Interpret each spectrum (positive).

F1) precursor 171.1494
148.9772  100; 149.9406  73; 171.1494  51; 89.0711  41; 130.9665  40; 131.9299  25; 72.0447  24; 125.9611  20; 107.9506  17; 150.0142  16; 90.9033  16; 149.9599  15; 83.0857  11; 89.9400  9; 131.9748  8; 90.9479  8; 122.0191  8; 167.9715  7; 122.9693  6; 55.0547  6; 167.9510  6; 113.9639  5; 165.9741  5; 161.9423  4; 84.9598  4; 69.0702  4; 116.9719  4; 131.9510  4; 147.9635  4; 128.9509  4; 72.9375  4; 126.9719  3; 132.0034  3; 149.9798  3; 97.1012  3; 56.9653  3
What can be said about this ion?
Tentative composition C9H19N2O+. This scan alone may not settle the call. Some main peaks are unassigned, so the spectrum may be mixed. Retention 0.0 min.

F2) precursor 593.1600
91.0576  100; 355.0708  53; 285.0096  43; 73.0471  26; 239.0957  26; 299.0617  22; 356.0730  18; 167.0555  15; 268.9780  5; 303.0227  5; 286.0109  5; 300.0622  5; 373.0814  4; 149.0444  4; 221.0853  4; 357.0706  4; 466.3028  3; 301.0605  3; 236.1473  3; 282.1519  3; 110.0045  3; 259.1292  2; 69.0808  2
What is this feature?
Reads as siloxane background ion. Confidence 0.95. Retention 0.0 min.

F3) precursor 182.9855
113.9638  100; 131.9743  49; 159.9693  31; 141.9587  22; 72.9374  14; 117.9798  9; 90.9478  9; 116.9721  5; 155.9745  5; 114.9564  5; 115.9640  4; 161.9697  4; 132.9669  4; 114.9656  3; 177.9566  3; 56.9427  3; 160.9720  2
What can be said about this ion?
Reads as inorganic or metal-containing ion. Confidence 0.80. Retention 0.1 min.

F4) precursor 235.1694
235.1696  100 "C15H23O2+ precursor"; 57.0705  27 "C4H9+ loss of C11H14O2"; 179.1067  25 "C11H15O2+ loss of C4H8"; 117.0698  5 "C9H9+ loss of C6H14O2"; 119.0847  4 "C9H11+ loss of C6H12O2"; 81.0705  3 "C6H9+ loss of C9H14O2"; 107.0853  3 "C8H11+ loss of C7H12O2"; 91.0541  3 "C7H7+ loss of C8H16O2"; 61.9449  2
What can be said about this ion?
[M+H]+ of C15H22O2; a weak lead is 3,5-Ditert-butyl-4-hydroxybenzaldehyde, CC(C)(C)c1cc(C=O)cc(C(C)(C)C)c1O or something close to it. Confidence 0.56. Retention 0.1 min.
Possible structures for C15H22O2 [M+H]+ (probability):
  43% 3,5-Ditert-butyl-4-hydroxybenzaldehyde, CC(C)(C)c1cc(C=O)cc(C(C)(C)C)c1O
  6% 3,5-Di-tert-butylsalicylaldehyde, CC(C)(C)c1cc(C=O)c(O)c(C(C)(C)C)c1
  51% none of these

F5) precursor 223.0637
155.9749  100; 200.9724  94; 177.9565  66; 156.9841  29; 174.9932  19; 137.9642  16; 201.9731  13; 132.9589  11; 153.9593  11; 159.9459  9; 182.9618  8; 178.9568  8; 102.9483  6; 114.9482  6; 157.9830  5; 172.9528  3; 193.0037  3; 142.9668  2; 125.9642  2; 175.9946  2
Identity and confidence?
Reads as inorganic or metal-containing ion. Confidence 0.80. Retention 0.1 min.

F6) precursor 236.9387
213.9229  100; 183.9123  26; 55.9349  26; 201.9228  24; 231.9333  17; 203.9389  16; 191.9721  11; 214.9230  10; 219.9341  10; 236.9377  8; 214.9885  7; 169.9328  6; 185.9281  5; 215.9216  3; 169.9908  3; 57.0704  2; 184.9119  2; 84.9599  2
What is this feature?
Reads as inorganic or metal-containing ion. Confidence 0.80. Retention 0.1 min.

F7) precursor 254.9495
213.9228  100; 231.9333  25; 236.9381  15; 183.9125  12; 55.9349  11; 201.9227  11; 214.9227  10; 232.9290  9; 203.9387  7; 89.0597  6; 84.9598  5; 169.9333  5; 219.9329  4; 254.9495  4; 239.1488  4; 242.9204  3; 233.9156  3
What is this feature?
Reads as inorganic or metal-containing ion. Confidence 0.80. Retention 0.1 min.

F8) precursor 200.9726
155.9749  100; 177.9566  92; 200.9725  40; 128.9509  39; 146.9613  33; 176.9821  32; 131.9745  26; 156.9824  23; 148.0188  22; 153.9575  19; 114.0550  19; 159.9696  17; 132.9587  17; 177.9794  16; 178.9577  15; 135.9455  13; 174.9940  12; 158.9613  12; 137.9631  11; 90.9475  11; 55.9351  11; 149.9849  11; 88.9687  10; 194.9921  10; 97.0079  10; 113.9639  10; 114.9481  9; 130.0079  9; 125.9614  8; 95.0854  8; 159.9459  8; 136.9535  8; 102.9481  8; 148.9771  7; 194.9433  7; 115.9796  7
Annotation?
Reads as inorganic or metal-containing ion. This scan alone may not settle the call. Confidence 0.76. Retention 0.1 min.

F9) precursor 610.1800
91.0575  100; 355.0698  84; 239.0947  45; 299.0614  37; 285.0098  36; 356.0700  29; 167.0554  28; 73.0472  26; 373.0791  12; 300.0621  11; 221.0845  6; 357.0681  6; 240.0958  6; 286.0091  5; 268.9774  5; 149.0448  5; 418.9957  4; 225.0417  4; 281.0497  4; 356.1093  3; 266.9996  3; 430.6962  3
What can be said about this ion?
Reads as siloxane background ion. Confidence 0.95. Retention 0.1 min.

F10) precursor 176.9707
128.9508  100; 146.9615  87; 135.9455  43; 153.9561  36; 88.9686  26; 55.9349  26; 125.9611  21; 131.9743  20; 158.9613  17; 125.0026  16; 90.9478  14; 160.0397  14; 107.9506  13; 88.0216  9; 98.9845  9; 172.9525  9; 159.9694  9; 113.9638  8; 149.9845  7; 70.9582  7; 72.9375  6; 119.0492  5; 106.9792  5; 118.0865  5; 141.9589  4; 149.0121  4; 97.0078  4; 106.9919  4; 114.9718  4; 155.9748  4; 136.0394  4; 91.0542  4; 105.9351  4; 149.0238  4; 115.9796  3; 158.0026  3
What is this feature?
Reads as inorganic or metal-containing ion. Confidence 0.80. Retention 0.1 min.

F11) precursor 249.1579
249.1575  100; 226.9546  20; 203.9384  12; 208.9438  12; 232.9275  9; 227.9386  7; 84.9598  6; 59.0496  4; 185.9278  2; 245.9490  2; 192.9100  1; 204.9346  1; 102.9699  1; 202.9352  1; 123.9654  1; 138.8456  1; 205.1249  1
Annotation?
Reads as inorganic or metal-containing ion. Confidence 0.80. Retention 0.1 min.

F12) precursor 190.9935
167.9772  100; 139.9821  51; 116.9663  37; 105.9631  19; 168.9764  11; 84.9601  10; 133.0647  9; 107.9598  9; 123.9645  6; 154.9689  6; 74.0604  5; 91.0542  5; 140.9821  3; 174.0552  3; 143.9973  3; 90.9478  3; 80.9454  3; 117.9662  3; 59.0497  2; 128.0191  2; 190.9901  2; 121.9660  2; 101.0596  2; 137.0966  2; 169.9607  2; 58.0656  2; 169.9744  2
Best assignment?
Reads as inorganic or metal-containing ion. Confidence 0.80. Retention 0.1 min.

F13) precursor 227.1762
100.1122  100 "C6H14N+ loss of C6H9NO2"; 227.1758  49 "C12H23N2O2+ precursor"; 209.1652  30 "C12H21N2O+ loss of H2O"; 203.9385  10; 101.1155  10; 208.9438  8; 163.9405  7; 83.0858  6 "C6H11+ loss of C6H12N2O2"; 210.1689  5; 181.9511  5; 55.0549  3; 185.9276  3; 107.0857  2; 146.9616  2; 109.1013  2; 128.9508  2; 147.1171  2; 57.0705  2; 186.9562  2
Which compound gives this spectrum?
Likely formula C12H22N2O2 ([M+H]+, ion C12H23N2O2+). This scan alone may not settle the call. Confidence 0.76. Retention 0.1 min.

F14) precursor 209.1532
209.1535  100 "C13H21O2+ precursor"; 203.9383  31; 186.9651  30; 87.0443  18 "C4H7O2+ loss of C9H14"; 151.0392  16; 185.9278  14; 57.0704  13 "C4H9+ loss of C9H12O2"; 167.9772  13; 81.0700  13 "C6H9+ loss of C7H12O2"; 109.1013  13 "C8H13+ loss of C5H8O2"; 185.9882  12; 107.0857  11 "C8H11+ loss of C5H10O2"; 133.1012  11 "C10H13+ loss of C3H8O2"; 84.9599  11; 99.0442  10 "C5H7O2+ loss of C8H14"; 59.0497  10 "C3H7O+ loss of C10H14O"; 151.0753  10 "C9H11O2+ loss of C4H10"; 109.0652  10 "C7H9O+ loss of C6H12O"; 153.0911  6 "C9H13O2+ loss of C4H8"; 193.1223  6 "C12H17O2+ loss of CH4"; 69.0703  6 "C5H9+ loss of C8H12O2"; 95.0853  6 "C7H11+ loss of C6H10O2"; 105.0697  5 "C8H9+ loss of C5H12O2"; 121.1014  5 "C9H13+ loss of C4H8O2"; 91.0542  5 "C7H7+ loss of C6H14O2"; 105.0337  5 "C7H5O+ loss of C6H16O"; 93.0700  5 "C7H9+ loss of C6H12O2"; 157.9932  5; 144.9615  5; 135.0806  5 "C9H11O+ loss of C4H10O"; 177.0541  5; 175.1122  5 "C12H15O+ loss of CH6O"; 57.0342  4 "C3H5O+ loss of C10H16O"; 85.0651  4 "C5H9O+ loss of C8H12O"; 192.1014  4; 175.1472  4
Best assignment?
Likely formula C13H20O2 ([M+H]+, ion C13H21O2+). This scan alone may not settle the call. Confidence 0.80. Retention 0.1 min.

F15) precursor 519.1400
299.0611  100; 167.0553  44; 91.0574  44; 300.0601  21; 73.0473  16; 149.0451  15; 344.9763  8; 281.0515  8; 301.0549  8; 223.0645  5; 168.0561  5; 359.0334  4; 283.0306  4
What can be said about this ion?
Reads as siloxane background ion. Confidence 0.95. Retention 0.2 min.

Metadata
Acquired on: Q Exactive
Sample: method: Q Exactive, Vanquish, DDA, positive mode; run type: blank
Study: cyclic peptide 94NPD2 - positive mode
MassIVE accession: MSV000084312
